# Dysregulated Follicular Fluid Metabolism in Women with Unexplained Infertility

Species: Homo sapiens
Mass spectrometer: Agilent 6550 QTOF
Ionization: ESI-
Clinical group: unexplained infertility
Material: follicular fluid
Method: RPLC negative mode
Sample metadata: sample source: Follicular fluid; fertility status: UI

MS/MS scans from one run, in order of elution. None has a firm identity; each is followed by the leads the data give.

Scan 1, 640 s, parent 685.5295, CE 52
168.043 100 C4H11NO4P-
169.045 5
140.011 2
170.048 2
685.522 1 precursor
ID: Likely the lipid SM 33:2;O2 (C38H75N2O6P, [M-H]-).

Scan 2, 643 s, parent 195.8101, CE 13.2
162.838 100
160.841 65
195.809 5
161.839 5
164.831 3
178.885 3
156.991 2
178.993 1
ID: Likely inorganic or metal-containing ion.

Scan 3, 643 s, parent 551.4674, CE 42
279.231 100 C18H31O2-
507.476 50 C33H63O3- (loss of CO2)
271.228 41
225.221 36 C15H29O-
297.239 32 C18H33O3-
533.450 23 C34H61O4- (loss of H2O)
365.342 16
551.472 15
255.235 12
253.217 11
280.235 11
170.033 10
298.245 10
223.188 10
272.230 9
508.483 9
489.456 8
505.461 8 C33H61O3- (loss of CH2O2)
269.176 8
225.195 8
490.462 8
192.995 7
ID: Ion formula probably C34H63O5-. This scan alone may not settle the call.

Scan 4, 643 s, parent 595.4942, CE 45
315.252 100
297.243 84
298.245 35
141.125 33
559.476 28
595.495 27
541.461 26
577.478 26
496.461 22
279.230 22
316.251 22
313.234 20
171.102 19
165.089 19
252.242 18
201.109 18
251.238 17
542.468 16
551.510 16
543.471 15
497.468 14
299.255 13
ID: Possibly a dimer of the ion at 297.243. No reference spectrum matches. No formula scored well. Losses from the precursor: 3 H2O to 541.461.

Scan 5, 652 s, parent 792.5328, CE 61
279.232 100
255.232 37 C16H31O2-
280.236 24
168.042 7 C4H11NO4P-
256.237 6
224.070 5 C14H10NO2-
281.245 4 C18H33O2-
256.211 2
253.215 1
ID: Ion formula probably C41H79NO11P-. This spectrum alone may not be enough to confirm it.

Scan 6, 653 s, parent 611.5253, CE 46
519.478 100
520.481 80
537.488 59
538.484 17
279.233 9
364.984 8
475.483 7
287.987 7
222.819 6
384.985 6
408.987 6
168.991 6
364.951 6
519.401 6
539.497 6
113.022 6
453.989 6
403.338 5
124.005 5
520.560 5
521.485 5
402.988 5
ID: Ion formula probably C37H71O6-. This scan alone may not settle the call.

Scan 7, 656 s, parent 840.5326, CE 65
255.232 100 C16H31O2-
279.233 76
303.230 40 C20H31O2-
168.043 32 C4H11NO4P-
281.248 25
224.067 18 C7H15NO5P-
280.234 18
256.236 14
327.234 11
121.102 7 C9H13-
329.250 7
305.234 6
177.092 5
495.993 5
304.236 5
205.161 4
231.208 4
282.248 4
368.222 4
398.986 4
283.241 4
207.002 4
ID: Ion formula probably C45H79NO11P-.

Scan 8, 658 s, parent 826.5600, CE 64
279.231 100 C18H31O2-
255.233 86
303.232 50 C20H31O2-
168.043 28 C11H6NO-
281.248 24
224.068 16 C7H15NO5P-
280.235 16
305.250 15
304.235 12
256.233 10
279.196 9 C17H27O3-
280.221 8
241.214 6
152.994 6 C3H6O5P-
277.218 6
436.040 5
205.195 5 C15H25-
140.008 5
416.982 5
580.984 4
248.986 4
130.910 4
ID: Likely the lipid PC 36:4 (C44H80NO8P, [M+HCOO]-).

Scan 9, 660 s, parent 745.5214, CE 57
168.042 100 C4H11NO4P-
255.234 13
279.228 13
196.038 12
281.245 8 C18H33O2-
661.519 8
169.041 7
140.011 7 C2H7NO4P-
303.225 6
381.272 6
663.533 6
290.985 5
201.129 5
265.232 4
285.247 4
687.542 4
687.450 4
595.461 4
382.257 4
593.447 4
661.487 4
362.014 3
ID: Ion formula probably C43H74N2O6P-.

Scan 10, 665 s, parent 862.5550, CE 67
283.263 100 C18H35O2-
241.011 72
279.233 64
281.248 56 C18H33O2-
284.267 43
280.234 37
152.995 36 C3H6O5P-
282.248 21
223.000 16 C6H8O7P-
242.015 9
279.208 8
285.270 8
168.043 6
255.230 5 C16H31O2-
259.014 5 C13H8O4P-
327.985 4 C11H7NO9P-
224.005 4
297.040 4
261.025 4
308.991 4
478.909 3
243.012 3
ID: Tentatively the lipid PE 42:7 (C47H80NO8P, [M+HCOO]-).

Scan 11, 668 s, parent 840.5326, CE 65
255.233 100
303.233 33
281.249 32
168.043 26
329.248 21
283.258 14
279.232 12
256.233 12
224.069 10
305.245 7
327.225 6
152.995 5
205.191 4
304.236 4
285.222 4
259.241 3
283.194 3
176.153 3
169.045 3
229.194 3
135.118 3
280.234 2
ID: Ion formula probably C45H79NO11P-.

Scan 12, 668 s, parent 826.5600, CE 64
255.231 100 C16H31O2-
279.232 95 C18H31O2-
303.233 67
281.247 53 C18H33O2-
168.042 48 C4H11NO4P-
305.248 31
256.237 23
280.235 20
224.068 15 C7H15NO5P-
283.260 12
259.244 9
306.253 8
304.237 7
179.176 7
331.265 7
164.976 6
154.080 6
282.250 6
307.262 6 C20H35O2-
492.353 6
514.975 6
489.954 5
ID: Likely the lipid PC 36:4 (C44H80NO8P, [M+HCOO]-).

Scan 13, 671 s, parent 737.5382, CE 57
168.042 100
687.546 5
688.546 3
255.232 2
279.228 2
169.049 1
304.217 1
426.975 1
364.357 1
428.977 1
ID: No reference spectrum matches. Ranked ion formulas (unconfirmed): C38H78N2O9P-, score 0.12.

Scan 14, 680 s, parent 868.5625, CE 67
283.263 100 C18H35O2-
329.248 32 C22H33O2-
168.041 25
284.267 19
303.234 14
281.246 14 C18H33O2-
224.070 13 C14H10NO2-
309.279 9 C20H37O2-
403.262 8 C28H35O2-
231.207 8
279.232 8 C18H31O2-
327.230 7 C22H31O2-
176.000 7
121.098 7
307.265 6
357.278 5 C24H37O2-
284.246 5
152.995 5
309.256 5
269.248 5 C17H33O2-
331.262 5 C22H35O2-
163.148 4 C12H19-
ID: Ion formula probably C45H84NNaO11P-. This ion alone may not settle the call.

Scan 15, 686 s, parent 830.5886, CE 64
279.232 100
168.042 55 C4H11NO4P-
283.263 47 C18H35O2-
281.248 22 C18H33O2-
280.234 15
303.230 11 C20H31O2-
224.068 10 C7H15NO5P-
191.797 7
269.249 7
307.264 7
305.243 7
255.233 6
152.994 6 C3H6O5P-
331.264 5
494.366 5
259.242 4 C19H31-
333.267 4
100.011 4
284.267 4
405.985 4
309.274 3
282.247 3
ID: Likely the lipid PC 36:2 (C44H84NO8P, [M+HCOO]-).

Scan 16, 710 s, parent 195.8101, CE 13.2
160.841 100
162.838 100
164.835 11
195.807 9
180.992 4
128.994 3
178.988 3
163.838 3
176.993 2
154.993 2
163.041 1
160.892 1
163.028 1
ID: Likely inorganic or metal-containing ion.

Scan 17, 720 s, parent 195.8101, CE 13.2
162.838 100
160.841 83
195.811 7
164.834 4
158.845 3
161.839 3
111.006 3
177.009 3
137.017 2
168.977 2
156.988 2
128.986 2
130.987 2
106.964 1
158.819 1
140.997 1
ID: Likely inorganic or metal-containing ion.

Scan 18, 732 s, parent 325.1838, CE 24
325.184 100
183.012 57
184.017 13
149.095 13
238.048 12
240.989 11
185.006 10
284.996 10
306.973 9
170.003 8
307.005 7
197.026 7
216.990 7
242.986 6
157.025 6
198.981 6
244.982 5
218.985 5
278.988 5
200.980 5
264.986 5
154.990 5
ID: Ion formula probably C18H29O3S-. This scan alone may not settle the call.

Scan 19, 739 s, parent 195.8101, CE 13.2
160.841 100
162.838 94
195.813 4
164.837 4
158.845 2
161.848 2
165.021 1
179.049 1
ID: Likely inorganic or metal-containing ion.

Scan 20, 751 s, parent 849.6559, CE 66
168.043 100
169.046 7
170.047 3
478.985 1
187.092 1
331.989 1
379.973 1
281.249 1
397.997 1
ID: Tentatively the lipid SM 42:1;O2 (C47H95N2O6P, [M+Cl]-).

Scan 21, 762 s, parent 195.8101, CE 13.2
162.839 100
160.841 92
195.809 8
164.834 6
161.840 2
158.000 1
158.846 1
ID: Likely inorganic or metal-containing ion.

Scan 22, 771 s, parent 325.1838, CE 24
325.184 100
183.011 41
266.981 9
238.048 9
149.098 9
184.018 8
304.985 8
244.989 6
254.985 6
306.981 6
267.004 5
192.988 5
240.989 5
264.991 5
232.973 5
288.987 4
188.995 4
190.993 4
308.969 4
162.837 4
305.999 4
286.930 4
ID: Ion formula C18H29O3S-; adduct and structure open. This scan alone may not settle the call.
